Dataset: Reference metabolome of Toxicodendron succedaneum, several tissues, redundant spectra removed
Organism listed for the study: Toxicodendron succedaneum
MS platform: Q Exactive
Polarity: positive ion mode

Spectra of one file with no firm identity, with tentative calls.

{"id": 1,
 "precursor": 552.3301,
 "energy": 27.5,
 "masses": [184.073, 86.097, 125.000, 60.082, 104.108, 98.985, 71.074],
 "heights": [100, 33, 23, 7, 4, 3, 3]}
A weak lead: PC 18:1;O, C26H50NO9P, [M+H]+. (p = 0.73).
Assigned peaks: m/z 60.082 C3H10N+; m/z 86.097 C5H12N+; m/z 125.000 C2H6O4P+; m/z 184.073 C5H15NO4P+

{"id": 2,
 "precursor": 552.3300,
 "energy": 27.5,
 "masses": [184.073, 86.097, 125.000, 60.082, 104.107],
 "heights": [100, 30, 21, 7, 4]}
A weak lead: PC 18:1;O, C26H50NO9P, [M+H]+. (p = 0.73).
Assigned peaks: m/z 60.082 C3H10N+; m/z 86.097 C5H12N+; m/z 125.000 C2H6O4P+; m/z 184.073 C5H15NO4P+

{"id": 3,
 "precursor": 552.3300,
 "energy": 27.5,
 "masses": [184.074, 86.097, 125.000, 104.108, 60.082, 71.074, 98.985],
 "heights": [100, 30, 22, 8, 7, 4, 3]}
A weak lead: LPC 18:2;O2, C26H50NO9P, [M+H]+. (p = 0.89).
Assigned peaks: m/z 60.082 C3H10N+; m/z 86.097 C5H12N+; m/z 104.108 C5H14NO+; m/z 125.000 C2H6O4P+; m/z 184.074 C5H15NO4P+

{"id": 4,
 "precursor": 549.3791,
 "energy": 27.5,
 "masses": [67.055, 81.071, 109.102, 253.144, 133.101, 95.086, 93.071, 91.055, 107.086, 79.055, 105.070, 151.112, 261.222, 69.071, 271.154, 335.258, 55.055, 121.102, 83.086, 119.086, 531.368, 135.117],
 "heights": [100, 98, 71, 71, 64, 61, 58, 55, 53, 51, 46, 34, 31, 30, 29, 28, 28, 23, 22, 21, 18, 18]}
Best ion formula, uncertain: C32H53O7+.
Assigned peaks: m/z 55.055 C4H7+; m/z 67.055 C5H7+; m/z 69.071 C5H9+; m/z 79.055 C6H7+; m/z 81.071 C6H9+; m/z 83.086 C6H11+; m/z 91.055 C7H7+; m/z 93.071 C7H9+; m/z 95.086 C7H11+; m/z 105.070 C8H9+; m/z 107.086 C8H11+; m/z 109.102 C8H13+; m/z 119.086 C9H11+; m/z 121.102 C9H13+; m/z 133.101 C10H13+; m/z 135.117 C10H15+; m/z 151.112 C10H15O+; m/z 253.144 C14H21O4+; m/z 261.222 C18H29O+; m/z 271.154 C14H23O5+; m/z 335.258 C21H35O3+; m/z 531.368 C32H51O6+

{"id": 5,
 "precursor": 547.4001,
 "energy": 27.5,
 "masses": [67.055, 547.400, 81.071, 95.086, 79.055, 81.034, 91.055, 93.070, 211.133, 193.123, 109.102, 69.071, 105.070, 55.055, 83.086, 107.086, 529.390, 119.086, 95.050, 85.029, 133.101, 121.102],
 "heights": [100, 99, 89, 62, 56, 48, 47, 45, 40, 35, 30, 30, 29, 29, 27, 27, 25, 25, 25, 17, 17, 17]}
Best ion formula, uncertain: C33H55O6+. (p = 0.85).
Assigned peaks: m/z 55.055 C4H7+; m/z 67.055 C5H7+; m/z 69.071 C5H9+; m/z 79.055 C6H7+; m/z 81.034 C5H5O+; m/z 81.071 C6H9+; m/z 83.086 C6H11+; m/z 85.029 C4H5O2+; m/z 91.055 C7H7+; m/z 93.070 C7H9+; m/z 95.050 C6H7O+; m/z 95.086 C7H11+; m/z 105.070 C8H9+; m/z 107.086 C8H11+; m/z 109.102 C8H13+; m/z 119.086 C9H11+; m/z 121.102 C9H13+; m/z 133.101 C10H13+; m/z 193.123 C12H17O2+; m/z 211.133 C12H19O3+; m/z 529.390 C33H53O5+; m/z 547.400 C33H55O6+ precursor

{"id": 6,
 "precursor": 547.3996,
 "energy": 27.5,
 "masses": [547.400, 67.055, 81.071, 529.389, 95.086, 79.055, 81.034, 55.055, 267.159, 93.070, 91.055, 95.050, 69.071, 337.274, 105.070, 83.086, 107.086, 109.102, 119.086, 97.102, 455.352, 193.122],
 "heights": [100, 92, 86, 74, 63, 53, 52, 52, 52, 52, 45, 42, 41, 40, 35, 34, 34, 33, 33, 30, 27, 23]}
Best ion formula, uncertain: C33H55O6+. (p = 0.85).
Assigned peaks: m/z 55.055 C4H7+; m/z 67.055 C5H7+; m/z 69.071 C5H9+; m/z 79.055 C6H7+; m/z 81.034 C5H5O+; m/z 81.071 C6H9+; m/z 83.086 C6H11+; m/z 91.055 C7H7+; m/z 93.070 C7H9+; m/z 95.050 C6H7O+; m/z 95.086 C7H11+; m/z 97.102 C7H13+; m/z 105.070 C8H9+; m/z 107.086 C8H11+; m/z 109.102 C8H13+; m/z 119.086 C9H11+; m/z 193.122 C12H17O2+; m/z 267.159 C15H23O4+; m/z 337.274 C21H37O3+; m/z 455.352 C30H47O3+; m/z 529.389 C33H53O5+; m/z 547.400 C33H55O6+ precursor

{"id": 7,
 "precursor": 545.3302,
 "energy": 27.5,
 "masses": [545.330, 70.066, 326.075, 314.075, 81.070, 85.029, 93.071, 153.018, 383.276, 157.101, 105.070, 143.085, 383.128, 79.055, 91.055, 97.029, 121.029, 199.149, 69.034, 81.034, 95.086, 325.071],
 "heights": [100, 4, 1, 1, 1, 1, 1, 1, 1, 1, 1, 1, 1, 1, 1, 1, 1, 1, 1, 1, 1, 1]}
By mass alone: 157.101 C12H13+, 143.085 C11H11+, 105.070 C8H9+, 97.029 C5H5O2+, 81.070 C6H9+, 81.034 C5H5O+, 79.055 C6H7+.

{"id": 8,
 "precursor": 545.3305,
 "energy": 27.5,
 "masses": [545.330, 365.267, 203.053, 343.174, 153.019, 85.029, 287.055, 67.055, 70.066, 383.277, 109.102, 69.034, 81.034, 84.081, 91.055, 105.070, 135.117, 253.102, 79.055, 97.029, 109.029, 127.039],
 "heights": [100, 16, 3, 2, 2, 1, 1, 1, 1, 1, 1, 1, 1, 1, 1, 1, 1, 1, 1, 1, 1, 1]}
Neutral losses: C6H12O6 to 365.267. By mass alone: 135.117 C10H15+, 105.070 C8H9+, 91.055 C7H7+, 85.029 C4H5O2+, 84.081 C5H10N+.

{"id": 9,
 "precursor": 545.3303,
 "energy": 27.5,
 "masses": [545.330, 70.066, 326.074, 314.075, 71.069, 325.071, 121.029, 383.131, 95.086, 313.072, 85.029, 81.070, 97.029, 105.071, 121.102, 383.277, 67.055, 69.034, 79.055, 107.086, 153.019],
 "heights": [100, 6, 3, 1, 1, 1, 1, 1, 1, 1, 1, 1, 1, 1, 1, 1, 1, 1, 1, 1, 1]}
By mass alone: 121.102 C9H13+, 107.086 C8H11+, 105.071 C8H9+, 97.029 C5H5O2+, 95.086 C7H11+, 85.029 C4H5O2+, 81.070 C6H9+, 79.055 C6H7+.

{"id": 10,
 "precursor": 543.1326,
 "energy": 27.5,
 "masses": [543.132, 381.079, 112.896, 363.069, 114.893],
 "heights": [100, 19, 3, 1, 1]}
Ion C21H28NaO15+, likely [M+Na]+ of C21H28O15; structure open. (p = 0.76).
Assigned peaks: m/z 363.069 C15H16NaO9+; m/z 381.079 C15H18NaO10+; m/z 543.132 C21H28NaO15+ precursor

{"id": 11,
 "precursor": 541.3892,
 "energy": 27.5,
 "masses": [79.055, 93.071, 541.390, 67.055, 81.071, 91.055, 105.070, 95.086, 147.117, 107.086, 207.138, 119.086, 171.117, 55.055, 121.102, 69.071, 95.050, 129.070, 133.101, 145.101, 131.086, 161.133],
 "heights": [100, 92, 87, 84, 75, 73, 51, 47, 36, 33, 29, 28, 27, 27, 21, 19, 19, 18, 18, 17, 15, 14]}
Best ion formula, uncertain: C34H53O5+.
Assigned peaks: m/z 55.055 C4H7+; m/z 67.055 C5H7+; m/z 69.071 C5H9+; m/z 79.055 C6H7+; m/z 81.071 C6H9+; m/z 91.055 C7H7+; m/z 93.071 C7H9+; m/z 95.050 C6H7O+; m/z 95.086 C7H11+; m/z 105.070 C8H9+; m/z 107.086 C8H11+; m/z 119.086 C9H11+; m/z 121.102 C9H13+; m/z 129.070 C10H9+; m/z 131.086 C10H11+; m/z 133.101 C10H13+; m/z 145.101 C11H13+; m/z 147.117 C11H15+; m/z 161.133 C12H17+; m/z 171.117 C13H15+; m/z 207.138 C13H19O2+; m/z 541.390 C34H53O5+ precursor

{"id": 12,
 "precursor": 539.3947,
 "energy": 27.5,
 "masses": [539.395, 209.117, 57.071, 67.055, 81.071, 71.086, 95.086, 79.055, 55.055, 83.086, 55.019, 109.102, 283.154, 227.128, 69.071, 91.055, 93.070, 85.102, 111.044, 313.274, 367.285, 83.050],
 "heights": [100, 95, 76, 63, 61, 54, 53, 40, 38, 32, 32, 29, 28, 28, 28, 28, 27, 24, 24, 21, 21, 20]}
Best ion formula, uncertain: C31H55O7+.
Assigned peaks: m/z 55.019 C3H3O+; m/z 55.055 C4H7+; m/z 57.071 C4H9+; m/z 67.055 C5H7+; m/z 69.071 C5H9+; m/z 71.086 C5H11+; m/z 79.055 C6H7+; m/z 81.071 C6H9+; m/z 83.050 C5H7O+; m/z 83.086 C6H11+; m/z 85.102 C6H13+; m/z 91.055 C7H7+; m/z 93.070 C7H9+; m/z 95.086 C7H11+; m/z 109.102 C8H13+; m/z 111.044 C6H7O2+; m/z 209.117 C12H17O3+; m/z 227.128 C12H19O4+; m/z 283.154 C15H23O5+; m/z 313.274 C19H37O3+; m/z 367.285 C22H39O4+; m/z 539.395 C31H55O7+ precursor

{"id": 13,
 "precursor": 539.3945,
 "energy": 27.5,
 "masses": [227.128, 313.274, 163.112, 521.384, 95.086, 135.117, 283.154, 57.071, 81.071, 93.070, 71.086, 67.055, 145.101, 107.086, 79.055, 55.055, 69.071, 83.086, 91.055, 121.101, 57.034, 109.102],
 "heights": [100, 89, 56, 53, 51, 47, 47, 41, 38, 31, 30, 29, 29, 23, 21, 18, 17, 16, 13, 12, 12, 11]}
Best ion formula, uncertain: C31H55O7+.
Assigned peaks: m/z 55.055 C4H7+; m/z 57.034 C3H5O+; m/z 57.071 C4H9+; m/z 67.055 C5H7+; m/z 69.071 C5H9+; m/z 71.086 C5H11+; m/z 79.055 C6H7+; m/z 81.071 C6H9+; m/z 83.086 C6H11+; m/z 91.055 C7H7+; m/z 93.070 C7H9+; m/z 95.086 C7H11+; m/z 107.086 C8H11+; m/z 109.102 C8H13+; m/z 121.101 C9H13+; m/z 135.117 C10H15+; m/z 145.101 C11H13+; m/z 163.112 C11H15O+; m/z 227.128 C12H19O4+; m/z 283.154 C15H23O5+; m/z 313.274 C19H37O3+; m/z 521.384 C31H53O6+

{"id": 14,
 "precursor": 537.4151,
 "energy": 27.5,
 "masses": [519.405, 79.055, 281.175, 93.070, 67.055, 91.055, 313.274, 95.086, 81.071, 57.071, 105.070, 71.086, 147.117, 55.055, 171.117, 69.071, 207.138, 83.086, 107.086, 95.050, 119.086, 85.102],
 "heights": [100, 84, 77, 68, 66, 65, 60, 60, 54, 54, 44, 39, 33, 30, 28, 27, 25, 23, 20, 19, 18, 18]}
Best ion formula, uncertain: C32H57O6+.
Assigned peaks: m/z 55.055 C4H7+; m/z 57.071 C4H9+; m/z 67.055 C5H7+; m/z 69.071 C5H9+; m/z 71.086 C5H11+; m/z 79.055 C6H7+; m/z 81.071 C6H9+; m/z 83.086 C6H11+; m/z 85.102 C6H13+; m/z 91.055 C7H7+; m/z 93.070 C7H9+; m/z 95.050 C6H7O+; m/z 95.086 C7H11+; m/z 105.070 C8H9+; m/z 107.086 C8H11+; m/z 119.086 C9H11+; m/z 147.117 C11H15+; m/z 171.117 C13H15+; m/z 207.138 C13H19O2+; m/z 281.175 C16H25O4+; m/z 313.274 C19H37O3+; m/z 519.405 C32H55O5+

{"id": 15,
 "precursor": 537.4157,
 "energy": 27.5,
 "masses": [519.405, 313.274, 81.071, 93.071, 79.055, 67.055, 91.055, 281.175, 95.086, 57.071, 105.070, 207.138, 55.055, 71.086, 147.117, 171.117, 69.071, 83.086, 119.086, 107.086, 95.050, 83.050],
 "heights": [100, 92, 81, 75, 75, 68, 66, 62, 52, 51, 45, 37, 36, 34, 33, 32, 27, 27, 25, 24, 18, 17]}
Best ion formula, uncertain: C32H57O6+.
Assigned peaks: m/z 55.055 C4H7+; m/z 57.071 C4H9+; m/z 67.055 C5H7+; m/z 69.071 C5H9+; m/z 71.086 C5H11+; m/z 79.055 C6H7+; m/z 81.071 C6H9+; m/z 83.050 C5H7O+; m/z 83.086 C6H11+; m/z 91.055 C7H7+; m/z 93.071 C7H9+; m/z 95.050 C6H7O+; m/z 95.086 C7H11+; m/z 105.070 C8H9+; m/z 107.086 C8H11+; m/z 119.086 C9H11+; m/z 147.117 C11H15+; m/z 171.117 C13H15+; m/z 207.138 C13H19O2+; m/z 281.175 C16H25O4+; m/z 313.274 C19H37O3+; m/z 519.405 C32H55O5+

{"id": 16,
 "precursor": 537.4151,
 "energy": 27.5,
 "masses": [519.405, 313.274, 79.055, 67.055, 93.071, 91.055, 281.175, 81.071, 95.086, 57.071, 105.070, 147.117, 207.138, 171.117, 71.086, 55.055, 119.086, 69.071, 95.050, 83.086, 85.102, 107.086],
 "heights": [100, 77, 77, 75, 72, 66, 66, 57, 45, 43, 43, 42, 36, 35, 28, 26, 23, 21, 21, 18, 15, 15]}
Best ion formula, uncertain: C32H57O6+.
Assigned peaks: m/z 55.055 C4H7+; m/z 57.071 C4H9+; m/z 67.055 C5H7+; m/z 69.071 C5H9+; m/z 71.086 C5H11+; m/z 79.055 C6H7+; m/z 81.071 C6H9+; m/z 83.086 C6H11+; m/z 85.102 C6H13+; m/z 91.055 C7H7+; m/z 93.071 C7H9+; m/z 95.050 C6H7O+; m/z 95.086 C7H11+; m/z 105.070 C8H9+; m/z 107.086 C8H11+; m/z 119.086 C9H11+; m/z 147.117 C11H15+; m/z 171.117 C13H15+; m/z 207.138 C13H19O2+; m/z 281.175 C16H25O4+; m/z 313.274 C19H37O3+; m/z 519.405 C32H55O5+

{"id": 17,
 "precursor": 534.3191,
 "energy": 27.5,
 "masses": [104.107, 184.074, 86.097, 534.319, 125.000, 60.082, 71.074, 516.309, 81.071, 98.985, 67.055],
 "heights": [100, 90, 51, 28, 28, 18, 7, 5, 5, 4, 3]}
Probably PC 18:2, C26H48NO8P, as [M+H]+. (p = 0.87).
Assigned peaks: m/z 60.082 C3H10N+; m/z 81.071 C6H9+; m/z 86.097 C5H12N+; m/z 104.107 C5H14NO+; m/z 125.000 C2H6O4P+; m/z 184.074 C5H15NO4P+; m/z 516.309 C26H47NO7P+; m/z 534.319 C26H49NO8P+ precursor

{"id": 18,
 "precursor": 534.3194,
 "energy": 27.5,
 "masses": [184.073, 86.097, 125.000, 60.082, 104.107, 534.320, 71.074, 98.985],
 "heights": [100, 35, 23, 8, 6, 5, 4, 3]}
Probably PC 18:2, C26H48NO8P, as [M+H]+. (p = 0.72).
Assigned peaks: m/z 60.082 C3H10N+; m/z 86.097 C5H12N+; m/z 104.107 C5H14NO+; m/z 125.000 C2H6O4P+; m/z 184.073 C5H15NO4P+; m/z 534.320 C26H49NO8P+ precursor

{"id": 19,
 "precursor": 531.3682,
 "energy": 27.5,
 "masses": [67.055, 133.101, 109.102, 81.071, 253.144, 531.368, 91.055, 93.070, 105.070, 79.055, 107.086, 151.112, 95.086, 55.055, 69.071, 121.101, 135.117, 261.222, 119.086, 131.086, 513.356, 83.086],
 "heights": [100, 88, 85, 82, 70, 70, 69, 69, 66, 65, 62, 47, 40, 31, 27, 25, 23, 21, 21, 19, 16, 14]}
Ion C32H51O6+, likely [M+H]+ of C32H50O6; structure open. (p = 0.76).
Assigned peaks: m/z 55.055 C4H7+; m/z 67.055 C5H7+; m/z 69.071 C5H9+; m/z 79.055 C6H7+; m/z 81.071 C6H9+; m/z 83.086 C6H11+; m/z 91.055 C7H7+; m/z 93.070 C7H9+; m/z 95.086 C7H11+; m/z 105.070 C8H9+; m/z 107.086 C8H11+; m/z 109.102 C8H13+; m/z 119.086 C9H11+; m/z 121.101 C9H13+; m/z 131.086 C10H11+; m/z 133.101 C10H13+; m/z 135.117 C10H15+; m/z 151.112 C10H15O+; m/z 253.144 C14H21O4+; m/z 261.222 C18H29O+; m/z 531.368 C32H51O6+ precursor

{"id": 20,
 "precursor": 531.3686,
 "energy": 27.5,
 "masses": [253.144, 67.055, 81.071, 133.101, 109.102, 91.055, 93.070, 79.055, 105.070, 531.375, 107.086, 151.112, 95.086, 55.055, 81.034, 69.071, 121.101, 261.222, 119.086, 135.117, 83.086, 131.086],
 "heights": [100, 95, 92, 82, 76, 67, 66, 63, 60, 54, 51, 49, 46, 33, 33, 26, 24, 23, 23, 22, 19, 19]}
By mass alone: 151.112 C10H15O+, 135.117 C10H15+, 133.101 C10H13+, 131.086 C10H11+, 121.101 C9H13+, 119.086 C9H11+, 109.102 C8H13+, 107.086 C8H11+, 105.070 C8H9+, 95.086 C7H11+, 93.070 C7H9+, 91.055 C7H7+.

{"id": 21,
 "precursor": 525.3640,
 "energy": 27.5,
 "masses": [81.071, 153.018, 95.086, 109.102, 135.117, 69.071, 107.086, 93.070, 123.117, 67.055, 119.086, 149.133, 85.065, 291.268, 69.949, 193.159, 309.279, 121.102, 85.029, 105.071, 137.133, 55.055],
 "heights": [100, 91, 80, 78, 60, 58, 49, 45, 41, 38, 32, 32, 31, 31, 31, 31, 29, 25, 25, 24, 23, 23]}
By mass alone: 149.133 C11H17+, 137.133 C10H17+, 135.117 C10H15+, 123.117 C9H15+, 121.102 C9H13+, 119.086 C9H11+, 109.102 C8H13+, 107.086 C8H11+, 105.071 C8H9+, 95.086 C7H11+, 93.070 C7H9+, 85.065 C5H9O+, 85.029 C4H5O2+.

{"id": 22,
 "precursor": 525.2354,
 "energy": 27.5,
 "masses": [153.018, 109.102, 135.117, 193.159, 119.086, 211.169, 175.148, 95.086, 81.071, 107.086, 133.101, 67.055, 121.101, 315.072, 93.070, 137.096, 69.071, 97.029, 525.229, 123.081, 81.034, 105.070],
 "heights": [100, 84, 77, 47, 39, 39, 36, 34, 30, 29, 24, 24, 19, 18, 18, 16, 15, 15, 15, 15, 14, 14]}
Ion C26H37O11+, likely [M+H]+ of C26H36O11; structure open. Likely class: Fatty Acyls. (p = 0.81).
Assigned peaks: m/z 67.055 C5H7+; m/z 69.071 C5H9+; m/z 81.034 C5H5O+; m/z 81.071 C6H9+; m/z 93.070 C7H9+; m/z 95.086 C7H11+; m/z 97.029 C5H5O2+; m/z 105.070 C8H9+; m/z 107.086 C8H11+; m/z 109.102 C8H13+; m/z 119.086 C9H11+; m/z 121.101 C9H13+; m/z 123.081 C8H11O+; m/z 133.101 C10H13+; m/z 135.117 C10H15+; m/z 137.096 C9H13O+; m/z 153.018 C7H5O4+; m/z 175.148 C13H19+; m/z 193.159 C13H21O+; m/z 211.169 C13H23O2+; m/z 315.072 C13H15O9+; m/z 525.229 C26H37O11+ precursor
Possible structures for C26H36O11 [M+H]+ (probability): 0.30 CC1=CC(=O)CC(C)(C)C1CCC(C)OC1OC(COC(=O)c2cc(O)c(O)c(O)c2)C(O)C(O)C1O; 0.70 something else
